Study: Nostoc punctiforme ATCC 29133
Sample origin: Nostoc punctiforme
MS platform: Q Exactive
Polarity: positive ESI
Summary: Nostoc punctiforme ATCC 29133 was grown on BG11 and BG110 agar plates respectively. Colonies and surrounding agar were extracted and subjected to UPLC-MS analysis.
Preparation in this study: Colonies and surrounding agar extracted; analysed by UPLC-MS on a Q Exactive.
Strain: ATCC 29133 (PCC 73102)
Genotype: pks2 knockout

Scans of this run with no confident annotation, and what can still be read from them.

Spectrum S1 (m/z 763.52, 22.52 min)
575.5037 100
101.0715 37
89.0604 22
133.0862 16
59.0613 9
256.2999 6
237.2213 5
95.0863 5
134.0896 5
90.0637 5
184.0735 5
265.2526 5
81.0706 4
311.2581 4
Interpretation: Low-mass fragments fit 133.0862 C6H13O3+, 101.0715 C4H9N2O+, 95.0863 C7H11+, 89.0604 C4H9O2+, 59.0613 C2H7N2+.

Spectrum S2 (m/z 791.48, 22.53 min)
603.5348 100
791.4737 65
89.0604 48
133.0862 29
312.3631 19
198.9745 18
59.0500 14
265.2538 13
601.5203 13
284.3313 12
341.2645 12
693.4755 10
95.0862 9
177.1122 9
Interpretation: Low-mass fragments fit 133.0862 C6H13O3+, 95.0862 C7H11+, 89.0604 C4H9O2+, 59.0500 C3H7O+.

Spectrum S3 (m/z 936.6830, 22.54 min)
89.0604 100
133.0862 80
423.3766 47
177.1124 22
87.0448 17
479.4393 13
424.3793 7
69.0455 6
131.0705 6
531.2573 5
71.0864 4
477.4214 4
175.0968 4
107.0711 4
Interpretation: Low-mass fragments fit 133.0862 C6H13O3+, 131.0705 C6H11O3+, 89.0604 C4H9O2+, 87.0448 C4H7O2+, 69.0455 C3H5N2+.

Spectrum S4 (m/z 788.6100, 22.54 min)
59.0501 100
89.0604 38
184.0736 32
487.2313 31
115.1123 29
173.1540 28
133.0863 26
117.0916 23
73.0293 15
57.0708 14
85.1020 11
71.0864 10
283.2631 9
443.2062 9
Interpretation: Low-mass fragments fit 133.0863 C6H13O3+, 117.0916 C6H13O2+, 115.1123 C7H15O+, 89.0604 C4H9O2+, 85.1020 C6H13+, 73.0293 C3H5O2+, 71.0864 C5H11+, 59.0501 C3H7O+.

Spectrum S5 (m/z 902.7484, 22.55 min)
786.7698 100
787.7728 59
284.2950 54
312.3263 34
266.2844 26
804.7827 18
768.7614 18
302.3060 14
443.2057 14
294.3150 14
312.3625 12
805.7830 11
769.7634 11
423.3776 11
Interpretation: Not annotated.

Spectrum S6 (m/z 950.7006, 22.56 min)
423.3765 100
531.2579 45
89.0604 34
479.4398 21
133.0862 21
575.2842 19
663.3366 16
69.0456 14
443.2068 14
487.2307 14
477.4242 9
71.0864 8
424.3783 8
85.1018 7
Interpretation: Low-mass fragments fit 133.0862 C6H13O3+, 89.0604 C4H9O2+, 85.1018 C6H13+, 71.0864 C5H11+, 69.0456 C3H5N2+.

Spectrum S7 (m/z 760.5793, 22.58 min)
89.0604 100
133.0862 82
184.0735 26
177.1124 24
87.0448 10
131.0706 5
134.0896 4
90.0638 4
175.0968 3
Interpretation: Low-mass fragments fit 133.0862 C6H13O3+, 89.0604 C4H9O2+, 87.0448 C4H7O2+.

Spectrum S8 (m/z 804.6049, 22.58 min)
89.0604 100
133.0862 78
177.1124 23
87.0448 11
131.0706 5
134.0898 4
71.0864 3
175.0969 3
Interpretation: Low-mass fragments fit 133.0862 C6H13O3+, 89.0604 C4H9O2+, 87.0448 C4H7O2+.

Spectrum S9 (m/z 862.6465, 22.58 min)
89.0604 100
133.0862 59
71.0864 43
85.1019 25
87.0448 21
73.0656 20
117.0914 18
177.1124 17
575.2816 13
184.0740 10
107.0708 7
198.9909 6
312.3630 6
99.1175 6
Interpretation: Low-mass fragments fit 133.0862 C6H13O3+, 117.0914 C6H13O2+, 107.0708 C4H11O3+, 99.1175 C7H15+, 89.0604 C4H9O2+, 87.0448 C4H7O2+, 85.1019 C6H13+, 73.0656 C4H9O+, 71.0864 C5H11+.

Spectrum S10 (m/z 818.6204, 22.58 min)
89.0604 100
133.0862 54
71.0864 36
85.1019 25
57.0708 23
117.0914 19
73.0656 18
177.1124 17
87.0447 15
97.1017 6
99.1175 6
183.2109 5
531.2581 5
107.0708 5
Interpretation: Low-mass fragments fit 133.0862 C6H13O3+, 117.0914 C6H13O2+, 107.0708 C4H11O3+, 99.1175 C7H15+, 97.1017 C7H13+, 89.0604 C4H9O2+, 87.0447 C4H7O2+, 85.1019 C6H13+, 73.0656 C4H9O+, 71.0864 C5H11+.

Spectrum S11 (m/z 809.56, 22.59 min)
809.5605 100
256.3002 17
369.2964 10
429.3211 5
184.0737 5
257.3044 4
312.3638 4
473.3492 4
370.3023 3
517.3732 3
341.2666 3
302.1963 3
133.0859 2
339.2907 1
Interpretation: Not annotated.

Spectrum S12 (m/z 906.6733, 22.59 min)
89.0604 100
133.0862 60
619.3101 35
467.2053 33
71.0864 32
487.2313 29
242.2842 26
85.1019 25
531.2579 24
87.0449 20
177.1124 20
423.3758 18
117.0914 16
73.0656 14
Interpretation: Low-mass fragments fit 133.0862 C6H13O3+, 117.0914 C6H13O2+, 89.0604 C4H9O2+, 87.0449 C4H7O2+, 85.1019 C6H13+, 73.0656 C4H9O+, 71.0864 C5H11+.

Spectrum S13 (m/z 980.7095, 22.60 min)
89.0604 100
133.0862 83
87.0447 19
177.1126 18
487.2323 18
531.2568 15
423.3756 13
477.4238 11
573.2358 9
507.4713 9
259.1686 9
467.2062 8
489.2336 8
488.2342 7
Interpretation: Low-mass fragments fit 133.0862 C6H13O3+, 89.0604 C4H9O2+, 87.0447 C4H7O2+.

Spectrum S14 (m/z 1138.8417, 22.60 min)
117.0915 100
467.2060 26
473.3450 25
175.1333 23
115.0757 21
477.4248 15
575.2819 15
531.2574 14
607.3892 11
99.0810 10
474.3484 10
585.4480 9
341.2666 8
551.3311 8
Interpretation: Low-mass fragments fit 117.0915 C6H13O2+, 115.0757 C6H11O2+, 99.0810 C6H11O+.

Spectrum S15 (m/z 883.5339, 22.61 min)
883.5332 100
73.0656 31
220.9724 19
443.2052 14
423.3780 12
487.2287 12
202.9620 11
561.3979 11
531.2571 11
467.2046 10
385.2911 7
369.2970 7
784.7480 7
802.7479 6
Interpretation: Low-mass fragments fit 73.0656 C4H9O+.

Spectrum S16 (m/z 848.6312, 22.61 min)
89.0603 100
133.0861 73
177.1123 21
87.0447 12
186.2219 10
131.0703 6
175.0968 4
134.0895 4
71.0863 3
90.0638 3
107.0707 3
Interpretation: Low-mass fragments fit 133.0861 C6H13O3+, 89.0603 C4H9O2+, 87.0447 C4H7O2+.

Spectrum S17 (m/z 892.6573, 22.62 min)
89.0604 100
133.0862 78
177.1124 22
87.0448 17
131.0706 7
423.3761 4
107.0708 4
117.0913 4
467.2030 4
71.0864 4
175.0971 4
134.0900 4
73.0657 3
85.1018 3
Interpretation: Low-mass fragments fit 133.0862 C6H13O3+, 131.0706 C6H11O3+, 89.0604 C4H9O2+, 87.0448 C4H7O2+.

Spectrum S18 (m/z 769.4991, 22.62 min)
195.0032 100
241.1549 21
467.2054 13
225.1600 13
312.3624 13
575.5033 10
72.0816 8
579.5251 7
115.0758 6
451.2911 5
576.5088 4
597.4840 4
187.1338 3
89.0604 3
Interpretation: Low-mass fragments fit 115.0758 C6H11O2+, 72.0816 C4H10N+.

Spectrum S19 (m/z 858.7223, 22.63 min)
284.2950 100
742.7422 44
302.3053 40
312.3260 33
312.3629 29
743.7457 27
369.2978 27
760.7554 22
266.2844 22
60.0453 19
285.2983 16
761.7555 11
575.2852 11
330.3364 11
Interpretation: Low-mass fragments fit 60.0453 C2H6NO+.

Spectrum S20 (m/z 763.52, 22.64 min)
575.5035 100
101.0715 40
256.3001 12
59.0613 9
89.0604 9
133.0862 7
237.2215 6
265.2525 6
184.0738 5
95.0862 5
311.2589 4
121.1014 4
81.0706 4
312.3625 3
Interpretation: Low-mass fragments fit 133.0862 C6H13O3+, 101.0715 C4H9N2O+, 89.0604 C4H9O2+, 59.0613 C2H7N2+.

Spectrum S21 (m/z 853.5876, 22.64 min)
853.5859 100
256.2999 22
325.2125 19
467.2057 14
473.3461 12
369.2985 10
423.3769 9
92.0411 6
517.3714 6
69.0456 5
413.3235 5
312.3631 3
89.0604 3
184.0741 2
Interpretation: Low-mass fragments fit 89.0604 C4H9O2+, 69.0456 C3H5N2+.

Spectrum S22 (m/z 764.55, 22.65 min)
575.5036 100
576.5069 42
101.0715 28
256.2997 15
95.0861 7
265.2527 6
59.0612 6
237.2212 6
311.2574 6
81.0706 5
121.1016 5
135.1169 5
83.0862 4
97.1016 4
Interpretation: Low-mass fragments fit 121.1016 C9H13+, 101.0715 C4H9N2O+, 95.0861 C7H11+, 81.0706 C6H9+, 59.0612 C2H7N2+.

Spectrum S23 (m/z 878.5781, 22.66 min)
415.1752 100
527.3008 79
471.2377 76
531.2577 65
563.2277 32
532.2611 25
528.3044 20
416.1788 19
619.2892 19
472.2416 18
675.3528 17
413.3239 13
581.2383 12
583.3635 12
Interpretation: Unassigned.

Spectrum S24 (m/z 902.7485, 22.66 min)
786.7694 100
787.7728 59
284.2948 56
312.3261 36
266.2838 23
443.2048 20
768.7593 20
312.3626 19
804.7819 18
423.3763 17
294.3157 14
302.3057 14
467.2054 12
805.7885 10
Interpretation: Unknown.

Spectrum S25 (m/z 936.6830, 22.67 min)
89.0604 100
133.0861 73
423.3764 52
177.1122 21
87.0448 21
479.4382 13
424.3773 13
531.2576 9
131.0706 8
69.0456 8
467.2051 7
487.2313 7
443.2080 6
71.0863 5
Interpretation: Low-mass fragments fit 133.0861 C6H13O3+, 131.0706 C6H11O3+, 89.0604 C4H9O2+, 87.0448 C4H7O2+, 71.0863 C5H11+, 69.0456 C3H5N2+.

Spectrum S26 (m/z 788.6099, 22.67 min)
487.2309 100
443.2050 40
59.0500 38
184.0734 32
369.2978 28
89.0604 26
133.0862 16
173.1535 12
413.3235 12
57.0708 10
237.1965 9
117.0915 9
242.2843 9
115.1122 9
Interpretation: Low-mass fragments fit 133.0862 C6H13O3+, 117.0915 C6H13O2+, 115.1122 C7H15O+, 89.0604 C4H9O2+, 59.0500 C3H7O+, 57.0708 C4H9+.

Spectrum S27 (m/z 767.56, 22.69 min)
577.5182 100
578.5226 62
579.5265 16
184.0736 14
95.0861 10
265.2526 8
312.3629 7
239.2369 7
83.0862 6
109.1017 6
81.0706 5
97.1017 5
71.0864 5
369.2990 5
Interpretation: Low-mass fragments fit 109.1017 C8H13+, 97.1017 C7H13+, 95.0861 C7H11+, 83.0862 C6H11+, 81.0706 C6H9+.

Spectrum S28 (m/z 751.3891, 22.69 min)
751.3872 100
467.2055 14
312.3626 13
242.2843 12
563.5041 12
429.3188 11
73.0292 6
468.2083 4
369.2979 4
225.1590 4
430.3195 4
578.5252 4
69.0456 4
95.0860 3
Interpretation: Low-mass fragments fit 95.0860 C7H11+, 73.0292 C3H5O2+, 69.0456 C3H5N2+.

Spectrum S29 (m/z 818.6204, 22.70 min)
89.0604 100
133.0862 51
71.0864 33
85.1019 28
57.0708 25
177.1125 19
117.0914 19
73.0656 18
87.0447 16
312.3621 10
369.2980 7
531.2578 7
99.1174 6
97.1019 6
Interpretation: Low-mass fragments fit 133.0862 C6H13O3+, 117.0914 C6H13O2+, 99.1174 C7H15+, 97.1019 C7H13+, 89.0604 C4H9O2+, 87.0447 C4H7O2+, 85.1019 C6H13+, 73.0656 C4H9O+, 71.0864 C5H11+, 57.0708 C4H9+.
